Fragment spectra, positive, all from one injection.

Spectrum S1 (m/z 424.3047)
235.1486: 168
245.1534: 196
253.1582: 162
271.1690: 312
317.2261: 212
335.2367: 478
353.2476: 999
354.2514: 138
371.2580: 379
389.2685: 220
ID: Neutral losses: H2O + NH3 to 389.2685. Peaks explained: 353.2476 C24H33O2+, 335.2367 C24H31O+. Tentatively 7-Ketodeoxycholic acid, CC(CCC(=O)O)C1CCC2C3C(=O)CC4CC(O)CCC4(C)C3CC(O)C12C (C24H38O5, [M+NH4]+). Class: Steroids and steroid derivatives. Observed at 276 s.
Possible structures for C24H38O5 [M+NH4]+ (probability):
  7-Ketodeoxycholic acid, CC(CCC(=O)O)C1CCC2C3C(=O)CC4CC(O)CCC4(C)C3CC(O)C12C 0.67
  none of these 0.33

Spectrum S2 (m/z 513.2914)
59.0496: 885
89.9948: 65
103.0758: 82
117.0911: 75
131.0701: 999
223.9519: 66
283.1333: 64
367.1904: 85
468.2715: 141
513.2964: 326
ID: Neutral losses: CH3NO to 468.2715. Tentative composition C27H42N2NaO6+. Another ion of the same compound would help confirm this. Observed at 277 s.

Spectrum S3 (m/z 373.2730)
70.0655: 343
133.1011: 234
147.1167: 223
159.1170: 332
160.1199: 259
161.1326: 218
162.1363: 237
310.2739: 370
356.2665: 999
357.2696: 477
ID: Small ions: 161.1326 C12H17+, 159.1170 C12H15+, 147.1167 C11H15+, 133.1011 C10H13+, 70.0655 C4H8N+. Often a marker: 70.0655 (proline immonium); isomers are possible. Formula: undetermined. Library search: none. Observed at 276 s.

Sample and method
Species: Rattus norvegicus
Mass spectrometer: Q Exactive
Preparation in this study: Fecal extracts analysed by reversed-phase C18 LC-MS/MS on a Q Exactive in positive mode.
Sample: treatment: prebiotic diet; material: feces
Title: ONR Primary - Rat - fecal
Accession: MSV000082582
